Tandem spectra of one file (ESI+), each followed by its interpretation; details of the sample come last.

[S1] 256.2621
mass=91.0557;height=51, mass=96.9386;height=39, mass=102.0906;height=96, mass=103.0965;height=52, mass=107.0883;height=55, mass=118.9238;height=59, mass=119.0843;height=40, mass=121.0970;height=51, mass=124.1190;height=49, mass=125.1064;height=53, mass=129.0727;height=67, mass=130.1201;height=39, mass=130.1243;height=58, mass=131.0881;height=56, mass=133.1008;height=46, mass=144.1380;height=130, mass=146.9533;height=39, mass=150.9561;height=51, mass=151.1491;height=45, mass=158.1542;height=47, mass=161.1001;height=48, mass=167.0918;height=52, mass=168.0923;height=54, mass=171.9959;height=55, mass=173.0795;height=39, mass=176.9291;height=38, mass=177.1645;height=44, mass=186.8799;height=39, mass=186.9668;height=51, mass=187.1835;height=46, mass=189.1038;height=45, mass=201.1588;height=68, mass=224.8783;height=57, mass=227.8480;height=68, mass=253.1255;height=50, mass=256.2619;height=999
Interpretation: Best ion formula, uncertain: C16H34NO+. This scan alone may not settle the call. Eluted at 627 s.

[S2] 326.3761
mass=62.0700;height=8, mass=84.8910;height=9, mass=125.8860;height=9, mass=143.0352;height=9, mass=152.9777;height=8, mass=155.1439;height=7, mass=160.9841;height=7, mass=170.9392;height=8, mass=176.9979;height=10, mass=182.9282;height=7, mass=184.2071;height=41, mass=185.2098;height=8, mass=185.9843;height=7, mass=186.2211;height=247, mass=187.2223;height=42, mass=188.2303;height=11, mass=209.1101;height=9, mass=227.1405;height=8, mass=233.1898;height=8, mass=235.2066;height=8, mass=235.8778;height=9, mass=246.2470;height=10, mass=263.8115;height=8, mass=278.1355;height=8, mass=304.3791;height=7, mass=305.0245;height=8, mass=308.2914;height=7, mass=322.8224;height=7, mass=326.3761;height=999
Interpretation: Tentatively Didecyl-dimethylammonium, CCCCCCCCCC[N+](C)(C)CCCCCCCCCC or a related isomer (C22H48N, [M]+). Class: Organonitrogen compounds. Confidence 0.58. Eluted at 609 s.
Fragment ions: 186.2211 C12H28N+; 326.3761 C22H48N+ precursor
Candidates for C22H48N [M]+, with the chance of each: Didecyl-dimethylammonium, CCCCCCCCCC[N+](C)(C)CCCCCCCCCC 58%; not listed 42%

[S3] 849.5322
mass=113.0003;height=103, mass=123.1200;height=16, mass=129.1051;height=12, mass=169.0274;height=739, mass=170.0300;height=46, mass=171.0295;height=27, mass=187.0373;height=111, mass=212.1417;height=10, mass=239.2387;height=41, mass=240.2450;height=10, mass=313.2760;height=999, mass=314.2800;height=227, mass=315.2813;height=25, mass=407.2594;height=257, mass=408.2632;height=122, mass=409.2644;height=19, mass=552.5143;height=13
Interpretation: Best ion formula, uncertain: C40H83O14P2+. Confidence 0.67. Eluted at 568 s.
Fragment ions: 113.0003 CH6O4P+
Candidates for C20H41O7P [2M+H]+, with the chance of each: CCCCCCCCCCCCCCCC(=O)OCC(O)COP(=O)(O)OC 30%; not listed 70%

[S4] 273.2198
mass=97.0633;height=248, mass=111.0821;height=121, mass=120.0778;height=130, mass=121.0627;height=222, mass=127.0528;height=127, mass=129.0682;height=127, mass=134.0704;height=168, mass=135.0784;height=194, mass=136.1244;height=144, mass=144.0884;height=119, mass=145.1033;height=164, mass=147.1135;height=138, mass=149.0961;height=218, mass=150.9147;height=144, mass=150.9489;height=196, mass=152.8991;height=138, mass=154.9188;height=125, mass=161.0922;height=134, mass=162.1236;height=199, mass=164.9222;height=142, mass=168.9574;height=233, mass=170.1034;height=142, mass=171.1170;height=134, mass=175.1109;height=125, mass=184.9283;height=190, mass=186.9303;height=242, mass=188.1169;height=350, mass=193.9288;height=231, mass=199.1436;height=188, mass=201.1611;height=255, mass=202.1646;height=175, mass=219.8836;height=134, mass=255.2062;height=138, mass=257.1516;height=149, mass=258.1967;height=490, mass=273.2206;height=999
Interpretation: Best ion formula, uncertain: C19H29O+. Much of the strong signal is not assigned to this ion. Eluted at 635 s.

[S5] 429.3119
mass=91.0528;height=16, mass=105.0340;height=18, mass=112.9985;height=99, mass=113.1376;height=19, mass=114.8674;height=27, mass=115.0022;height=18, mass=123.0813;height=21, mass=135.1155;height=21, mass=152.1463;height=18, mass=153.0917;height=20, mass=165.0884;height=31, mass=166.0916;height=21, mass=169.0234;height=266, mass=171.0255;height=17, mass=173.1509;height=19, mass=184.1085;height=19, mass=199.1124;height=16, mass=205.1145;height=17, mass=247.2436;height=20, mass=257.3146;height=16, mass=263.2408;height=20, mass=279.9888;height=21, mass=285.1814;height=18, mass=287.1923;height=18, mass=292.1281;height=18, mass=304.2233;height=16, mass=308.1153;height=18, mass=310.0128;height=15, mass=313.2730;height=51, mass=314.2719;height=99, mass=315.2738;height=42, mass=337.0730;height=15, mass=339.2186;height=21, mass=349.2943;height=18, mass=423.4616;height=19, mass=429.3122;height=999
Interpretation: Low-mass fragments fit 123.0813 C8H11O+, 115.0022 C4H3O4+. Eluted at 581 s.

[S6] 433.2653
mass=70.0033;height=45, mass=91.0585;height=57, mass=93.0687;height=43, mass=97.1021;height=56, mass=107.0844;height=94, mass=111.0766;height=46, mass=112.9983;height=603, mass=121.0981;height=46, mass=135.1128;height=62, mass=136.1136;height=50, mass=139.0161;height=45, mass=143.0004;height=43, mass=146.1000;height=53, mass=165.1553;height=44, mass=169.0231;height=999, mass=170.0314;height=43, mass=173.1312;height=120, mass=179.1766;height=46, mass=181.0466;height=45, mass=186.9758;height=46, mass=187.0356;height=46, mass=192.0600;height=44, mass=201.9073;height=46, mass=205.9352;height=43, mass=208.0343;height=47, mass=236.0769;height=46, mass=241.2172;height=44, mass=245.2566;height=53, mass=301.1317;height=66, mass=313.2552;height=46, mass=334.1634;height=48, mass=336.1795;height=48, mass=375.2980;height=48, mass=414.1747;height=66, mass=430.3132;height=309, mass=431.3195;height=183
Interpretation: Low-mass fragments fit 169.0231 C6H5N2O4+, 97.1021 C7H13+. Eluted at 579 s.

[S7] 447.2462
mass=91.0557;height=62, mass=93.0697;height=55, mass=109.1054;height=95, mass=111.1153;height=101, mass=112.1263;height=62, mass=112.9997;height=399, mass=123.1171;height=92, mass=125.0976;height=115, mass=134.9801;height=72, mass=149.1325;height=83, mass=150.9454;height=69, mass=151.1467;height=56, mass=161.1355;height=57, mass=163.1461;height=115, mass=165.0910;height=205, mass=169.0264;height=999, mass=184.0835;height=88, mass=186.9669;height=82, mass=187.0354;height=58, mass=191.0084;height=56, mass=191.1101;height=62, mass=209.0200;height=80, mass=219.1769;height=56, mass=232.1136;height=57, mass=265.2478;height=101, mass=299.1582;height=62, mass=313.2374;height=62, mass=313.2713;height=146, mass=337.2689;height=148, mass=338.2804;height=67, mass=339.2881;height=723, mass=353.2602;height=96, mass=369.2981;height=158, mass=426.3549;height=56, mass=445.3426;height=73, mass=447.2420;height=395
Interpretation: Best ion formula, uncertain: C20H41NaO7P+. This spectrum alone may not be enough to confirm it. Confidence 0.66. Eluted at 599 s.
Fragment ions: 93.0697 C7H9+; 111.1153 C8H15+; 123.1171 C9H15+; 134.9801 CH5NaO4P+; 149.1325 C11H17+; 151.1467 C11H19+; 165.0910 C10H13O2+; 265.2478 C16H34NaO+; 313.2374 C18H33O4+; 313.2713 C19H37O3+; 337.2689 C19H38NaO3+; 339.2881 C19H40NaO3+; 447.2420 C20H41NaO7P+ precursor
Candidates for C20H41O7P [M+Na]+, with the chance of each: CCCCCCCCCCCCCCCC(=O)OCC(O)COP(=O)(O)OC 39%; not listed 61%

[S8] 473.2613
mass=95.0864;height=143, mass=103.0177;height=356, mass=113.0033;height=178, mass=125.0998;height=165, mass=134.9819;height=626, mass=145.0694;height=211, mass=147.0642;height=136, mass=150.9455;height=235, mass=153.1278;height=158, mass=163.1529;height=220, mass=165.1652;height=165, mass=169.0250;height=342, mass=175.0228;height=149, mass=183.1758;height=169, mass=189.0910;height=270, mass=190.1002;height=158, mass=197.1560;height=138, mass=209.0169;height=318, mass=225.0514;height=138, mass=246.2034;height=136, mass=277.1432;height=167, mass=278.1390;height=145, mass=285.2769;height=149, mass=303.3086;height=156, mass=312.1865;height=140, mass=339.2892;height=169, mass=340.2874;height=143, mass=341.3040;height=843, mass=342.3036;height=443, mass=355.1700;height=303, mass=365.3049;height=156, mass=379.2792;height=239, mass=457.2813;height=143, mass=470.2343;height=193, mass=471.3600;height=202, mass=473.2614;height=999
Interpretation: Likely formula C22H43O7P ([M+Na]+, ion C22H43NaO7P+). Class: Glycerophospholipids. This scan alone may not settle the call. Confidence 0.89. Eluted at 615 s.
Fragment ions: 95.0864 C7H11+; 134.9819 CH5NaO4P+; 147.0642 C6H11O4+; 153.1278 C10H17O+; 189.0910 C12H13O2+; 209.0169 C4H11NaO6P+; 285.2769 C18H37O2+; 339.2892 C21H39O3+; 341.3040 C21H41O3+; 379.2792 C21H40NaO4+; 473.2614 C22H43NaO7P+ precursor
Candidates for C22H43O7P [M+Na]+, with the chance of each: CCCCCCCCC=CCCCCCCCC(=O)OCC(O)COP(=O)(O)OC 45%; CCCCCCCCC=CCCCCCCCC(=O)OC(CO)COP(=O)(O)OC 5%; (2-methoxy-3-phosphonooxypropyl) (Z)-octadec-9-enoate, CCCCCCCCC=CCCCCCCCC(=O)OCC(COP(=O)(O)O)OC 3%; not listed 47%

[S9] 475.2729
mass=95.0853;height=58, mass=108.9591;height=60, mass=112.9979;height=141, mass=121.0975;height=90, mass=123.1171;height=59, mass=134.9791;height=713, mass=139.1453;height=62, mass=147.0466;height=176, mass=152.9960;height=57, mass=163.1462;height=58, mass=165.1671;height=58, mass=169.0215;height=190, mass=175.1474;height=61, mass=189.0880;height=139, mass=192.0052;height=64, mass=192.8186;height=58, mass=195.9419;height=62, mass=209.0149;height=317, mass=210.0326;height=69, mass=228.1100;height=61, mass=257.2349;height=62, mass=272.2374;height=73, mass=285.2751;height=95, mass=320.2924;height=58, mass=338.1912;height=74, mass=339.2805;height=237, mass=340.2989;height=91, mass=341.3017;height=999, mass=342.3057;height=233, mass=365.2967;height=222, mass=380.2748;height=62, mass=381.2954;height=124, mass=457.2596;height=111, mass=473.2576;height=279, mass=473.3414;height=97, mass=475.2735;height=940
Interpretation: Best ion formula, uncertain: C21H39N4O8+. This spectrum alone may not be enough to confirm it. Confidence 0.60. Eluted at 617 s.
Fragment ions: 95.0853 C7H11+; 112.9979 C3HN2O3+; 121.0975 C4H13N2O2+; 123.1171 C9H15+; 175.1474 C13H19+; 189.0880 C7H13N2O4+; 272.2374 C19H30N+; 338.1912 C13H28N3O7+; 475.2735 C21H39N4O8+ precursor

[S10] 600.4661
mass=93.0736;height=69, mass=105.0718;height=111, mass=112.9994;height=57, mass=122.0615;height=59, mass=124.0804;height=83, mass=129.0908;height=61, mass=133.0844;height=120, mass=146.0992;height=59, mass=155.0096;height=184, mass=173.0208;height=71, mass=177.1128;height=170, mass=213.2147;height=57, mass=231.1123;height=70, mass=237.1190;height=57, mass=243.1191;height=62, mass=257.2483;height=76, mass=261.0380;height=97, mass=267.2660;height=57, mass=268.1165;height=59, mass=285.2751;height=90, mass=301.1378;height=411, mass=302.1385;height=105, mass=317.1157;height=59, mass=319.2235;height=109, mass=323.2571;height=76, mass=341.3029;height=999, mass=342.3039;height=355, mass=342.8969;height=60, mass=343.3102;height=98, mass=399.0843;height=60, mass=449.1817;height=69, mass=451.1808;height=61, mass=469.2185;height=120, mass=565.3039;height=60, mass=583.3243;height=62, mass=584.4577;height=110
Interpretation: Best ion formula, uncertain: C30H66NO10+. This ion alone may not settle the call. Much of the strong signal is not assigned to this ion. Eluted at 573 s.

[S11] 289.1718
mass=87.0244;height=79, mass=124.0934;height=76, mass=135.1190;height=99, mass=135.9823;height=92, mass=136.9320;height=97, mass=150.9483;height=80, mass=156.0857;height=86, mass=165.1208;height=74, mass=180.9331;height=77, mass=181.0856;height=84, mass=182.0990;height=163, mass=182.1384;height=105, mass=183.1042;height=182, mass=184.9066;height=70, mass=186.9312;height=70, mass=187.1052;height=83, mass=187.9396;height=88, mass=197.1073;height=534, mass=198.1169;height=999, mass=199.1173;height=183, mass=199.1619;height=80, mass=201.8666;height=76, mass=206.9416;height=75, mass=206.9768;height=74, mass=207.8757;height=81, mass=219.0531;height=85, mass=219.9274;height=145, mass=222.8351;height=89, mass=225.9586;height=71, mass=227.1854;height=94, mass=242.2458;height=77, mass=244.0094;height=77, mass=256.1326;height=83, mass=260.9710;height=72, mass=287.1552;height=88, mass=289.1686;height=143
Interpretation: Ion formula C20H21N2+; adduct and structure open. This scan alone may not settle the call. Eluted at 596 s.

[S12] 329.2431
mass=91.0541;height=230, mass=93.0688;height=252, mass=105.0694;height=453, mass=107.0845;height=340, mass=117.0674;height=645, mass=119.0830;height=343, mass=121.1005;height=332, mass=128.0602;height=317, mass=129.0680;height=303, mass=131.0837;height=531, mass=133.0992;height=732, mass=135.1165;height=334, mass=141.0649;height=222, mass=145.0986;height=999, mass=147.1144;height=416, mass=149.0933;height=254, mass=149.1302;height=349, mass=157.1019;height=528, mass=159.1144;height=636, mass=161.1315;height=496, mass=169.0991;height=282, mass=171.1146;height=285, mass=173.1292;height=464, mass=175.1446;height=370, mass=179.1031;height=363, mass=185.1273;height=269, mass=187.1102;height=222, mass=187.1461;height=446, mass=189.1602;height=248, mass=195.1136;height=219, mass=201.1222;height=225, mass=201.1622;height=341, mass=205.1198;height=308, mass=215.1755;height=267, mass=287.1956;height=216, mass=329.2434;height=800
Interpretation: Best ion formula, uncertain: C20H34NaO2+. This spectrum alone may not be enough to confirm it. Confidence 0.76. Eluted at 650 s.
Fragment ions: 91.0541 C7H7+; 93.0688 C7H9+; 105.0694 C8H9+; 107.0845 C8H11+; 121.1005 C9H13+; 135.1165 C10H15+; 149.0933 C8H14NaO+; 157.1019 C12H13+; 161.1315 C12H17+; 179.1031 C9H16NaO2+; 187.1102 C11H16NaO+; 205.1198 C11H18NaO2+; 287.1956 C17H28NaO2+; 329.2434 C20H34NaO2+ precursor

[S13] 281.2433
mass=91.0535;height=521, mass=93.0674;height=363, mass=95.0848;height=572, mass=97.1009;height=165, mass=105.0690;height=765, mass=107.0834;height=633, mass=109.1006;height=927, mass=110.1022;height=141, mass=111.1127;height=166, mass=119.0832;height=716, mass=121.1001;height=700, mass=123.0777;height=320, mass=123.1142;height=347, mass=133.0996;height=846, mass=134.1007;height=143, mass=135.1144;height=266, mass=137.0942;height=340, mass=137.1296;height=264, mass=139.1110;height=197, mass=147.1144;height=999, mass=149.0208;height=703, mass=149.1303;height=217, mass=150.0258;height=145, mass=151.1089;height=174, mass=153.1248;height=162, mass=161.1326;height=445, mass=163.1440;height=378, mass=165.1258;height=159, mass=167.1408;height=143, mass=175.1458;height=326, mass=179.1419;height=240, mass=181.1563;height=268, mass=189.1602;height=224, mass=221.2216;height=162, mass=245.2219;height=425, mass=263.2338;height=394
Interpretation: Mass differences fit H2O to 263.2338, 2 H2O to 245.2219, C2H4O2 to 221.2216. Eluted at 658 s.

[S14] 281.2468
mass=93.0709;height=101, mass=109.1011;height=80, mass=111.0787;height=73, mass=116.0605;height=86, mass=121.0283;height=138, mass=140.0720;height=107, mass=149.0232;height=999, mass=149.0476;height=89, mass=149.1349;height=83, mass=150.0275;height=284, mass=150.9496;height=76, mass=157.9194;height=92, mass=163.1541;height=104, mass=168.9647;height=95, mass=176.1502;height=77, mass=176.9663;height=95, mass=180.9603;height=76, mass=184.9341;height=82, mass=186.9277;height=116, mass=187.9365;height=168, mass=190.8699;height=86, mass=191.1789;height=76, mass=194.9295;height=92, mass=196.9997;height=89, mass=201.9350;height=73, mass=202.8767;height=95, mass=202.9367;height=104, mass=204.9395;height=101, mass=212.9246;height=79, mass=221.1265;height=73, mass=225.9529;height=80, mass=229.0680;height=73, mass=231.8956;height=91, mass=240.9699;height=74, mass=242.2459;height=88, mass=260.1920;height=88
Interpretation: Best ion formula, uncertain: C18H33O2+. Much of the strong signal is not assigned to this ion. Eluted at 602 s.

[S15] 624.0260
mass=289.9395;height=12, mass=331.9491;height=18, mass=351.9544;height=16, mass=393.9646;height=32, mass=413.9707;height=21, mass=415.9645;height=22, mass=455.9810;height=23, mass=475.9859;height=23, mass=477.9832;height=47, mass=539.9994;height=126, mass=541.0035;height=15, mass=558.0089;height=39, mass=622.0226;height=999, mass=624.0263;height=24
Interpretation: Reads as inorganic or metal-containing ion. This scan alone may not settle the call. Confidence 0.69. Eluted at 592 s.

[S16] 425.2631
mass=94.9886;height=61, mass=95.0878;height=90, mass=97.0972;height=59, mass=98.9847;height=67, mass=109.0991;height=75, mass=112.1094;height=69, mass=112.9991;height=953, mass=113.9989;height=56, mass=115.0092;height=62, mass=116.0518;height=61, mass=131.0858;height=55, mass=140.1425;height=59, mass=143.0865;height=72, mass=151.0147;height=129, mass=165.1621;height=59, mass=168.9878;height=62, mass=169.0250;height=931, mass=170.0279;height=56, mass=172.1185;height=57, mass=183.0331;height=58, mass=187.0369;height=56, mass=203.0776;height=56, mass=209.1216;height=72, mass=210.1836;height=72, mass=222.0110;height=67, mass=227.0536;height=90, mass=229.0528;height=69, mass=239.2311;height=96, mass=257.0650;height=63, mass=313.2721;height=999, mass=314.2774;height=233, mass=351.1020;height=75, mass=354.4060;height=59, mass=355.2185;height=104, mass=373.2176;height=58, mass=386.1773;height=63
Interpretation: Tentatively CCCCCCCCCCCCCCCC(=O)OCC(O)COP(=O)(O)OC or a related isomer (C20H41O7P, [M+H]+). Class: Glycerophospholipids. Confidence 0.57. Eluted at 613 s.
Fragment ions: 94.9886 CH4O3P+; 98.9847 H4O4P+; 112.9991 CH6O4P+; 131.0858 C10H11+; 143.0865 C11H11+; 151.0147 C4H8O4P+; 165.1621 C12H21+; 168.9878 C3H6O6P+; 169.0250 C4H10O5P+; 313.2721 C19H37O3+
Candidates for C20H41O7P [M+H]+, with the chance of each: CCCCCCCCCCCCCCCC(=O)OCC(O)COP(=O)(O)OC 57%; CCCCCCCCCCCCCCCC(=O)OC(CO)COP(=O)(O)OC (in silico) 5%; not listed 38%

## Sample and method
Organism: Homo sapiens
Instrument: maXis
Run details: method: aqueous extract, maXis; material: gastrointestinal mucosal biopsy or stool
Dataset: Human dataset
Tags: Human, Gastrointestinal tract
Repository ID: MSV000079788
